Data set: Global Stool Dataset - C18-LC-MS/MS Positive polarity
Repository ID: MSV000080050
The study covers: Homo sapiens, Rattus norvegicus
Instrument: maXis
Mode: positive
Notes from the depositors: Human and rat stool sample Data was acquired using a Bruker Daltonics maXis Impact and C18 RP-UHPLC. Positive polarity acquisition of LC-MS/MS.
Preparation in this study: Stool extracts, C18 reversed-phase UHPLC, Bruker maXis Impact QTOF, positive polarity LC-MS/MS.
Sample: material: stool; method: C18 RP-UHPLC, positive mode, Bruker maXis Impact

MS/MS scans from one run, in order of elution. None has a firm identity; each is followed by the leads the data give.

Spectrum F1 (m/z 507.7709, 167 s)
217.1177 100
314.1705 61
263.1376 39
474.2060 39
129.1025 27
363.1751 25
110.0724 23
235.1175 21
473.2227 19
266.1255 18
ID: Fragments with one fitting formula: 129.1025 C6H13N2O+.

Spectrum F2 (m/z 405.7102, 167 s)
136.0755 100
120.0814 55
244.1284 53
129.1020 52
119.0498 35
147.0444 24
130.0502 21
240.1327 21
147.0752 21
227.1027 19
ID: Fragments with one fitting formula: 147.0752 C5H11N2O3+, 130.0502 C5H8NO3+, 120.0814 C8H10N+.

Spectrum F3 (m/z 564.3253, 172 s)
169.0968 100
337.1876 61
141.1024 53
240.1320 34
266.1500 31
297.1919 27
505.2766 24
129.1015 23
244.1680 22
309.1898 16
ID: Fragments with one fitting formula: 141.1024 C7H13N2O+.

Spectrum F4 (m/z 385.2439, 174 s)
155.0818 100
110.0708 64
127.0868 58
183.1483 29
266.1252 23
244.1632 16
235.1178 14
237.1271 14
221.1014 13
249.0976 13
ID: Best ion formula, uncertain: C18H33N4O5+.
Peaks: 266.1252 = C13H18N2O4+•; 183.1483 = C10H19N2O+; 155.0818 = C7H11N2O2+; 127.0868 = C6H11N2O+; 110.0708 = C5H8N3+

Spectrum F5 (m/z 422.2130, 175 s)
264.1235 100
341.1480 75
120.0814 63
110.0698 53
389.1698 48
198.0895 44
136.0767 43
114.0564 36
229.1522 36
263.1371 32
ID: Fragments with one fitting formula: 120.0814 C8H10N+.

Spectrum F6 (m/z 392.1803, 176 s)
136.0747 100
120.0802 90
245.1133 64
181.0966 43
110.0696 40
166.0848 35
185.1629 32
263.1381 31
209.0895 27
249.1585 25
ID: Tentative formulas, best first: C19H26N3O6+, score 0.25. Precursor loses C5H7NO3 to 263.1381. Fragments with one fitting formula: 120.0802 C8H10N+.

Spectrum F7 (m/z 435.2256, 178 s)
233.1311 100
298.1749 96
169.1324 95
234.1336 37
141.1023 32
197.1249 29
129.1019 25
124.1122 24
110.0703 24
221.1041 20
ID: Fragments with one fitting formula: 141.1023 C7H13N2O+, 124.1122 C8H14N+.

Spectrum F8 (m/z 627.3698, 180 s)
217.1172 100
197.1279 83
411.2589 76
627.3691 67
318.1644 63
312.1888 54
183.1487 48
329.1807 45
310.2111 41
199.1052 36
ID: Tentatively CCC(C)C(NC(=O)C1CCCN1C(=O)C(N)C(C)C)C(=O)NC(C(=O)N1CCCC1C(=O)NC(C(=O)O)C(C)O)C(C)O or a related isomer (C29H50N6O9, [M+H]+). Likely class: Polypeptides. A better scan would help confirm this.
Peaks: 627.3691 = C29H51N6O9+ precursor; 318.1644 = C13H24N3O6+; 310.2111 = C16H28N3O3+; 217.1172 = C9H17N2O4+; 199.1052 = C7H13N5O2+•; 197.1279 = C10H17N2O2+; 183.1487 = C10H19N2O+
Structure candidates for C29H50N6O9 [M+H]+, most likely first: CCC(C)C(NC(=O)C1CCCN1C(=O)C(N)C(C)C)C(=O)NC(C(=O)N1CCCC1C(=O)NC(C(=O)O)C(C)O)C(C)O, p=31%; CC(C)CC(NC(=O)C1CCCN1C(=O)C(N)C(C)C)C(=O)NC(C(=O)N1CCCC1C(=O)NC(C(=O)O)C(C)O)C(C)O (in silico), p=3%; none of these, p=66%

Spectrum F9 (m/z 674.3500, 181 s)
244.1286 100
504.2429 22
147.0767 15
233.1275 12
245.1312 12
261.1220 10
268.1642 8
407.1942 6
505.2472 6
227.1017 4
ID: Tentatively CC(N)C(=O)NC(C(=O)N1CCCC1C(=O)NC(Cc1ccc(O)cc1)C(=O)N1CCCC1C(=O)NC(CCC(N)=O)C(=O)O)C(C)C or a related isomer (C32H47N7O9, [M+H]+).
Peaks: 268.1642 = C13H22N3O3+; 261.1220 = C14H17N2O3+; 233.1275 = C13H17N2O2+; 147.0767 = C5H11N2O3+
Structure candidates for C32H47N7O9 [M+H]+, most likely first: CC(N)C(=O)NC(C(=O)N1CCCC1C(=O)NC(Cc1ccc(O)cc1)C(=O)N1CCCC1C(=O)NC(CCC(N)=O)C(=O)O)C(C)C, p=35%; none of these, p=65%

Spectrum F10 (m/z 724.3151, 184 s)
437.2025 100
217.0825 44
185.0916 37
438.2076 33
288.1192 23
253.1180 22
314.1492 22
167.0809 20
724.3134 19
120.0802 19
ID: Likely formula C31H45N7O13 ([M+H]+, ion C31H46N7O13+).
Peaks: 724.3134 = C31H46N7O13+ precursor; 314.1492 = C17H20N3O3+; 185.0916 = C8H13N2O3+; 167.0809 = C8H11N2O2+; 120.0802 = C8H10N+

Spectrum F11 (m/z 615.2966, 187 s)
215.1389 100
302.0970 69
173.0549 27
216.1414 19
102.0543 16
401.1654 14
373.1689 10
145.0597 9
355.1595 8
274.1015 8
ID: Fragments with one fitting formula: 173.0549 C6H9N2O4+, 145.0597 C5H9N2O3+, 102.0543 C4H8NO2+.

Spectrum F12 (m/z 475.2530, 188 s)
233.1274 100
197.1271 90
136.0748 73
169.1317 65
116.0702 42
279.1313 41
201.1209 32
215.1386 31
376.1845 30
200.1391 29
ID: Likely formula C24H34N4O6 ([M+H]+, ion C24H35N4O6+). A better scan would help confirm this.
Peaks: 376.1845 = C19H26N3O5+ loss of C5H9NO; 233.1274 = C13H17N2O2+; 215.1386 = C10H19N2O3+; 200.1391 = C9H18N3O2+; 197.1271 = C10H17N2O2+; 136.0748 = C8H10NO+; 116.0702 = C5H10NO2+
Structure candidates for C24H34N4O6 [M+H]+, most likely first: CC(C)C(N)C(=O)N1CCCC1C(=O)NC(Cc1ccc(O)cc1)C(=O)N1CCCC1C(=O)O (in silico), p=16%; none of these, p=84%

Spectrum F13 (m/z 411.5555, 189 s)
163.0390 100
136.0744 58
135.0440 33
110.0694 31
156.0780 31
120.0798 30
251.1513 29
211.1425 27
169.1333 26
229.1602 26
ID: Fragments with one fitting formula: 120.0798 C8H10N+.

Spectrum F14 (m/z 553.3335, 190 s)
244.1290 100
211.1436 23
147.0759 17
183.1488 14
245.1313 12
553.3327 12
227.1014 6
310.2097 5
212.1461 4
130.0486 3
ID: Tentatively CC(C)CC(N)C(=O)N1CCCC1C(=O)NC(C(=O)N1CCCC1C(=O)NC(CCC(N)=O)C(=O)O)C(C)C or a related isomer (C26H44N6O7, [M+H]+).
Peaks: 553.3327 = C26H45N6O7+ precursor; 244.1290 = C10H18N3O4+; 227.1014 = C10H15N2O4+; 211.1436 = C11H19N2O2+; 183.1488 = C10H19N2O+; 147.0759 = C5H11N2O3+
Structure candidates for C26H44N6O7 [M+H]+, most likely first: CC(C)CC(N)C(=O)N1CCCC1C(=O)NC(C(=O)N1CCCC1C(=O)NC(CCC(N)=O)C(=O)O)C(C)C, p=54%; CCC(C)C(N)C(=O)N1CCCC1C(=O)NC(C(=O)N1CCCC1C(=O)NC(CCC(N)=O)C(=O)O)C(C)C (in silico), p=7%; none of these, p=39%

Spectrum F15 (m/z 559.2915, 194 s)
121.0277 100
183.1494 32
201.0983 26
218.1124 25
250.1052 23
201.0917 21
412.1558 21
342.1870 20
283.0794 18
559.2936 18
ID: Not annotated.

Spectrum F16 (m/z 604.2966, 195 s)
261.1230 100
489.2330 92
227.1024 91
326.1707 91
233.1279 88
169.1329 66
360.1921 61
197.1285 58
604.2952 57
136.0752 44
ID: [M+H]+ of C29H41N5O9; probably beta-casochemotide-1, CC(C)C(NC(=O)C1CCCN1C(=O)C(N)Cc1ccc(O)cc1)C(=O)NC(CCC(=O)O)C(=O)N1CCCC1C(=O)O or a near isomer.
Peaks: 604.2952 = C29H42N5O9+ precursor; 489.2330 = C24H33N4O7+; 360.1921 = C19H26N3O4+; 326.1707 = C15H24N3O5+; 261.1230 = C14H17N2O3+; 233.1279 = C13H17N2O2+; 227.1024 = C10H15N2O4+; 197.1285 = C10H17N2O2+; 169.1329 = C9H17N2O+; 136.0752 = C8H10NO+
Structure candidates for C29H41N5O9 [M+H]+, most likely first: beta-casochemotide-1, CC(C)C(NC(=O)C1CCCN1C(=O)C(N)Cc1ccc(O)cc1)C(=O)NC(CCC(=O)O)C(=O)N1CCCC1C(=O)O, p=72%; none of these, p=28%

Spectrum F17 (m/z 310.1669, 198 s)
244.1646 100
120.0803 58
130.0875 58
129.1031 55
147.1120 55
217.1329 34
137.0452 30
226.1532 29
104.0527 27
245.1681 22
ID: Fragments with one fitting formula: 120.0803 C8H10N+.

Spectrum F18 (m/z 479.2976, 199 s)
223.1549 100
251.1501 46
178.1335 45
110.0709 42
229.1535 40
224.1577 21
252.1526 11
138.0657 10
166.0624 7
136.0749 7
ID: Likely formula C23H38N6O5 ([M+H]+, ion C23H39N6O5+). Likely class: Polypeptides.
Peaks: 251.1501 = C12H19N4O2+; 229.1535 = C11H21N2O3+; 178.1335 = C10H16N3+; 138.0657 = C6H8N3O+; 136.0749 = C8H10NO+; 110.0709 = C5H8N3+
Structure candidates for C23H38N6O5 [M+H]+, most likely first: CC(C)CC(NC(=O)C1CCCN1C(=O)C(CC(C)C)NC(=O)C(N)Cc1cnc[nH]1)C(=O)O (in silico), p=11%; none of these, p=89%

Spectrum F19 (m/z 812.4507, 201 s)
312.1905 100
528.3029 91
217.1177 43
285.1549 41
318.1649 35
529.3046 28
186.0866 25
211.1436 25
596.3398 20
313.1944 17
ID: Likely formula C36H61N9O12 ([M+H]+, ion C36H62N9O12+).
Peaks: 211.1436 = C11H19N2O2+; 186.0866 = C7H12N3O3+

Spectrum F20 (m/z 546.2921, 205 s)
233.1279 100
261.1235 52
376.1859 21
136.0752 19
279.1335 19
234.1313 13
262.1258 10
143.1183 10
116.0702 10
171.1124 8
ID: Tentatively CC(N)C(=O)NC(C(=O)N1CCCC1C(=O)NC(Cc1ccc(O)cc1)C(=O)N1CCCC1C(=O)O)C(C)C or a related isomer (C27H39N5O7, [M+H]+). Likely class: Polypeptides.
Peaks: 376.1859 = C19H26N3O5+; 279.1335 = C14H19N2O4+; 261.1235 = C14H17N2O3+; 233.1279 = C13H17N2O2+; 171.1124 = C8H15N2O2+; 143.1183 = C7H15N2O+; 136.0752 = C8H10NO+; 116.0702 = C5H10NO2+
Structure candidates for C27H39N5O7 [M+H]+, most likely first: CC(N)C(=O)NC(C(=O)N1CCCC1C(=O)NC(Cc1ccc(O)cc1)C(=O)N1CCCC1C(=O)O)C(C)C, p=63%; none of these, p=37%

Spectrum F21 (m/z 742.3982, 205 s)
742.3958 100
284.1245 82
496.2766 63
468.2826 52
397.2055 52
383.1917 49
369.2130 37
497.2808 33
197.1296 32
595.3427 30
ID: Tentatively CCC(C)C(NC(=O)C(CCC(=O)O)NC(=O)CNC(=O)C1CCCN1C(=O)C(N)C(C)C)C(=O)NC(C(=O)NC(CCC(=O)O)C(=O)O)C(C)C or a related isomer (C33H55N7O12, [M+H]+).
Peaks: 742.3958 = C33H56N7O12+ precursor; 497.2808 = C20H41N4O10+
Structure candidates for C33H55N7O12 [M+H]+, most likely first: CCC(C)C(NC(=O)C(CCC(=O)O)NC(=O)CNC(=O)C1CCCN1C(=O)C(N)C(C)C)C(=O)NC(C(=O)NC(CCC(=O)O)C(=O)O)C(C)C, p=60%; CC(C)CC(NC(=O)C(CCC(=O)O)NC(=O)CNC(=O)C1CCCN1C(=O)C(N)C(C)C)C(=O)NC(C(=O)NC(CCC(=O)O)C(=O)O)C(C)C (in silico), p=3%; none of these, p=37%

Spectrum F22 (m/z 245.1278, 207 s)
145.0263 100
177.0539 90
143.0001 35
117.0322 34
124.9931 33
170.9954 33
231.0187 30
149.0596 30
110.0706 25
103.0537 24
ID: Best ion formula, uncertain: C14H17N2O2+. Some main peaks are unassigned, so the spectrum may be mixed.

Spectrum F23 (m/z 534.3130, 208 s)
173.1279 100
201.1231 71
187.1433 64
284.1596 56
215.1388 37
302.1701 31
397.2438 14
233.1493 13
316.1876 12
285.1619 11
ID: Best ion formula, uncertain: C23H44N5O9+.
Peaks: 302.1701 = C13H24N3O5+; 284.1596 = C13H22N3O4+; 233.1493 = C10H21N2O4+; 215.1388 = C10H19N2O3+; 201.1231 = C9H17N2O3+; 187.1433 = C9H19N2O2+; 173.1279 = C8H17N2O2+

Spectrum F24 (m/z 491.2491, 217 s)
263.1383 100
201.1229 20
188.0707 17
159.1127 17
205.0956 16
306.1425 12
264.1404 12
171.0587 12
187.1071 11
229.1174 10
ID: Best ion formula, uncertain: C24H35N4O7+.
Peaks: 306.1425 = C15H20N3O4+; 263.1383 = C14H19N2O3+; 229.1174 = C10H17N2O4+; 205.0956 = C11H13N2O2+; 201.1229 = C9H17N2O3+; 188.0707 = C11H10NO2+; 187.1071 = C8H15N2O3+; 159.1127 = C7H15N2O2+
Structure candidates for C24H34N4O7 [M+H]+, most likely first: CCC(C)C(NC(=O)C(N)CC(=O)O)C(=O)N1CCCC1C(=O)NC(Cc1ccccc1)C(=O)O, p=16%; CC(C)C(NC(=O)C(N)CCC(=O)O)C(=O)NC(Cc1ccccc1)C(=O)N1CCCC1C(=O)O (in silico), p=3%; none of these, p=81%

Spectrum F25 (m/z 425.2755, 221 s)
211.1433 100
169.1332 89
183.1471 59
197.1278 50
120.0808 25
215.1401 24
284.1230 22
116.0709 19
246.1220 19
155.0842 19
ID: Best ion formula, uncertain: C21H37N4O5+.
Peaks: 284.1230 = C12H18N3O5+; 215.1401 = C13H17N3+•; 211.1433 = C11H19N2O2+; 197.1278 = C10H17N2O2+; 169.1332 = C9H17N2O+; 155.0842 = C12H11+; 120.0808 = C8H10N+; 116.0709 = C5H10NO2+

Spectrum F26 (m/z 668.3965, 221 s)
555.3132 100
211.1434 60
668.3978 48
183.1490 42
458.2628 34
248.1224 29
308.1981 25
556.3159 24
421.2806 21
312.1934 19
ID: Tentatively CCC(C)C(N)C(=O)N1CCCC1C(=O)N1CCCC1C(=O)NC(CC(C)C)C(=O)NC(C(=O)NC(CCC(N)=O)C(=O)O)C(C)O or a related isomer (C31H53N7O9, [M+H]+). Likely class: Polypeptides.
Peaks: 668.3978 = C31H54N7O9+ precursor; 211.1434 = C11H19N2O2+; 183.1490 = C10H19N2O+
Structure candidates for C31H53N7O9 [M+H]+, most likely first: CCC(C)C(N)C(=O)N1CCCC1C(=O)N1CCCC1C(=O)NC(CC(C)C)C(=O)NC(C(=O)NC(CCC(N)=O)C(=O)O)C(C)O, p=37%; CCC(C)C(N)C(=O)N1CCCC1C(=O)N1CCCC1C(=O)NC(C(=O)NC(C(=O)NC(CCC(N)=O)C(=O)O)C(C)O)C(C)CC (in silico), p=3%; none of these, p=60%

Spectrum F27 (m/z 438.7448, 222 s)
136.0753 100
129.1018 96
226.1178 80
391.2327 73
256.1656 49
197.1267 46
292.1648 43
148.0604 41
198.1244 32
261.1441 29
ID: No confident match or formula.

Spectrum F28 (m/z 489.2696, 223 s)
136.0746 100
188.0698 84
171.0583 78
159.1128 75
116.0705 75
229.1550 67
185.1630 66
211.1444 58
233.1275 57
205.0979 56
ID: Best ion formula, uncertain: C25H37N4O6+.
Peaks: 233.1275 = C13H17N2O2+; 229.1550 = C11H21N2O3+; 211.1444 = C11H19N2O2+; 205.0979 = C11H13N2O2+; 188.0698 = C11H10NO2+; 159.1128 = C7H15N2O2+; 136.0746 = C8H10NO+; 116.0705 = C5H10NO2+
Structure candidates for C25H36N4O6 [M+H]+, most likely first: CC(C)CC(N)C(=O)N1CCCC1C(=O)NC(Cc1ccc(O)cc1)C(=O)N1CCCC1C(=O)O, p=18%; CCC(C)C(N)C(=O)N1CCCC1C(=O)NC(Cc1ccc(O)cc1)C(=O)N1CCCC1C(=O)O (in silico), p=6%; none of these, p=76%

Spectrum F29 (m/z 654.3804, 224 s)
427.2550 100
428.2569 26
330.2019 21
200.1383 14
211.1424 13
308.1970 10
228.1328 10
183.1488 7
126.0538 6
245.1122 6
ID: Tentatively CCC(C)C(NC(=O)C(N)CC(N)=O)C(=O)N1CCCC1C(=O)N1CCCC1C(=O)NC(CC(C)C)C(=O)NC(C(=O)O)C(C)O or a related isomer (C30H51N7O9, [M+H]+). Likely class: Polypeptides.
Peaks: 427.2550 = C20H35N4O6+; 308.1970 = C16H26N3O3+; 245.1122 = C10H17N2O5+; 228.1328 = C10H18N3O3+; 200.1383 = C9H18N3O2+; 183.1488 = C10H19N2O+; 126.0538 = C6H8NO2+
Structure candidates for C30H51N7O9 [M+H]+, most likely first: CCC(C)C(NC(=O)C(N)CC(N)=O)C(=O)N1CCCC1C(=O)N1CCCC1C(=O)NC(CC(C)C)C(=O)NC(C(=O)O)C(C)O, p=37%; CC(C)CC(NC(=O)C1CCCN1C(=O)C1CCCN1C(=O)C(CC(C)C)NC(=O)C(N)CC(N)=O)C(=O)NC(C(=O)O)C(C)O, p=6%; none of these, p=57%

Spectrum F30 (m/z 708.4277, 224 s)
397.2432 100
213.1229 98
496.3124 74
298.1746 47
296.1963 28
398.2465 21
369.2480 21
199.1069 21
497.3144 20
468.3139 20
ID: [M+H]+ of C34H57N7O9; probably CC(C)C(NC(=O)C(NC(=O)C1CCCN1C(=O)C(N)C(C)O)C(C)C)C(=O)NC(C(=O)N1CCCC1C(=O)N1CCCC1C(=O)O)C(C)C or a near isomer. Likely class: Polypeptides.
Peaks: 298.1746 = C14H24N3O4+; 296.1963 = C15H26N3O3+; 213.1229 = C10H17N2O3+; 199.1069 = C9H15N2O3+
Structure candidates for C34H57N7O9 [M+H]+, most likely first: CC(C)C(NC(=O)C(NC(=O)C1CCCN1C(=O)C(N)C(C)O)C(C)C)C(=O)NC(C(=O)N1CCCC1C(=O)N1CCCC1C(=O)O)C(C)C, p=77%; none of these, p=23%
